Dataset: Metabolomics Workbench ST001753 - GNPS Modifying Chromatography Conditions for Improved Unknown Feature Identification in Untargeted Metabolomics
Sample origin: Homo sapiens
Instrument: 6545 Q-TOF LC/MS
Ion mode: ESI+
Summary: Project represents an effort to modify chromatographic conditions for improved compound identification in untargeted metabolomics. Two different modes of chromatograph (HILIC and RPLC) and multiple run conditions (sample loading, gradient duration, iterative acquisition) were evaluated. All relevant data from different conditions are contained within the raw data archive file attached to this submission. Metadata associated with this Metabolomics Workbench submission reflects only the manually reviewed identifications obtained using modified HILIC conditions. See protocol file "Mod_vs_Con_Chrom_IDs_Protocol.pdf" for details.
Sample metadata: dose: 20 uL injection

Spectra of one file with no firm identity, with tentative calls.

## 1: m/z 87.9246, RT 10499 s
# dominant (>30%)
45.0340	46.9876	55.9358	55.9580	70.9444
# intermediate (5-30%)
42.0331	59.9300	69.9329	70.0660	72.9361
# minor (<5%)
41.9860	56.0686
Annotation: Reads as inorganic or metal-containing ion. (p = 0.80)

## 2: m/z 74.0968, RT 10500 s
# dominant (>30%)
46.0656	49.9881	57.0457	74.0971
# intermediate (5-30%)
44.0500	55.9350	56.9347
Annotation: The ion is C4H12N+. May be an in-source fragment.

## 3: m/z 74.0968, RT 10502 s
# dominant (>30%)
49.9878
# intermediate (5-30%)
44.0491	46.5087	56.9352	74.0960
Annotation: The ion is C4H12N+. May be an in-source fragment. Much of the strong signal is not assigned to this ion.

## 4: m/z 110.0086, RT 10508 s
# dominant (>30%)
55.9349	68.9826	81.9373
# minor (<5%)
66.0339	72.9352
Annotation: Reads as inorganic or metal-containing ion. (p = 0.80)

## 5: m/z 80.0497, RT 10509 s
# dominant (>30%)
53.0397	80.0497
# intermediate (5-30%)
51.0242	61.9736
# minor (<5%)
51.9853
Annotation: Best ion formula, uncertain: C5H6N+. This spectrum alone may not be enough to confirm it.

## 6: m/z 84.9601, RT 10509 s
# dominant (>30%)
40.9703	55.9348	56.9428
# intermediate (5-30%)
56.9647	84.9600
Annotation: Reads as inorganic or metal-containing ion. (p = 0.80)

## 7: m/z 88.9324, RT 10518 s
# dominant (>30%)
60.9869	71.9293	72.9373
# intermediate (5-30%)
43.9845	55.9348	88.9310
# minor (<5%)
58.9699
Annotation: Reads as inorganic or metal-containing ion. (p = 0.80)

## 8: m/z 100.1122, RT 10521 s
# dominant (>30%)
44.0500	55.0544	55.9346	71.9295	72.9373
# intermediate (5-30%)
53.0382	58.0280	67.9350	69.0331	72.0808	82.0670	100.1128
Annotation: C6H14N+; most likely C6H13N as [M+H]+. No structure assigned. Much of the strong signal is not assigned to this ion.

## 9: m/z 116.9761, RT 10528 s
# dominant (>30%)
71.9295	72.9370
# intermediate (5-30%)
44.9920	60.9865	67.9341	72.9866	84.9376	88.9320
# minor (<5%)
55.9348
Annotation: Reads as inorganic or metal-containing ion. (p = 0.80)

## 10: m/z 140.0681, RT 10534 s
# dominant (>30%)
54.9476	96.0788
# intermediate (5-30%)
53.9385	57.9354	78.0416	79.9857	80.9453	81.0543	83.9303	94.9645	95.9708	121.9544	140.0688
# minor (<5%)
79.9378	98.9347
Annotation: Best ion formula, uncertain: C5H11NNaO2+. This spectrum alone may not be enough to confirm it. Much of the strong signal is not assigned to this ion.

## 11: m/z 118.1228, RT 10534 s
# dominant (>30%)
44.0502 [C2H6N+ loss of C4H10O]	45.0342 [C2H5O+ loss of C4H11N]	58.0659 [C3H8N+ loss of C3H8O]	59.0734	72.0812 [C4H10N+ loss of C2H6O]	100.1119 [C6H14N+ loss of H2O]
# intermediate (5-30%)
46.0656 [C2H8N+ loss of C4H8O]	67.9352	71.9295	72.9377	74.0967 [C4H12N+ loss of C2H4O]	118.1223 [C6H16NO+ precursor]
# minor (<5%)
55.9344	73.9382
Annotation: [M+H]+ of C6H15NO, probably N,N-Diethylethanolamine, CCN(CC)CCO. (p = 0.79).
Possible structures for C6H15NO [M+H]+ (probability): N,N-Diethylethanolamine, CCN(CC)CCO (0.79) | something else (0.21)

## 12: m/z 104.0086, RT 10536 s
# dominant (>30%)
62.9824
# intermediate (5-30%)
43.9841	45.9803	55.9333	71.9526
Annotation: Reads as inorganic or metal-containing ion. (p = 0.80)

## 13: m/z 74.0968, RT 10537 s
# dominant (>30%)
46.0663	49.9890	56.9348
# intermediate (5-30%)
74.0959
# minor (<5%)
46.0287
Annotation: The ion is C4H12N+. May be an in-source fragment. Much of the strong signal is not assigned to this ion.

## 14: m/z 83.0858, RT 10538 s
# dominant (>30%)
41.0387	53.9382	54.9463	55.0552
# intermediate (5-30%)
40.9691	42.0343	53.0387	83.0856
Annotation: Best ion formula, uncertain: C6H11+. This spectrum alone may not be enough to confirm it.

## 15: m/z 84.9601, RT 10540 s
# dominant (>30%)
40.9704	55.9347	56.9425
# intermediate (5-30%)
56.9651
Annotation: Reads as inorganic or metal-containing ion. (p = 0.80)

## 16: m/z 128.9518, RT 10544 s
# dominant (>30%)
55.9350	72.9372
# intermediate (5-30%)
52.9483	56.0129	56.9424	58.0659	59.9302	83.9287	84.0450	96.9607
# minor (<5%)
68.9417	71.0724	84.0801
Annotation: Reads as inorganic or metal-containing ion. (p = 0.80)

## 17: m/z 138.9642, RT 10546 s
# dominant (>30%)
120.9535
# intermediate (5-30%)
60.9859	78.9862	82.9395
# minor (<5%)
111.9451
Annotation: Reads as inorganic or metal-containing ion. (p = 0.80)

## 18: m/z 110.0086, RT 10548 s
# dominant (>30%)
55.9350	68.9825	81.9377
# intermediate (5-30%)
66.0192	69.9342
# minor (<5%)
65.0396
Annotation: Reads as inorganic or metal-containing ion. (p = 0.80)

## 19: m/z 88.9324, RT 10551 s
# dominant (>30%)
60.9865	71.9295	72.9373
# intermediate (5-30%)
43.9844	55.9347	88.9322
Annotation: Reads as inorganic or metal-containing ion. (p = 0.80)
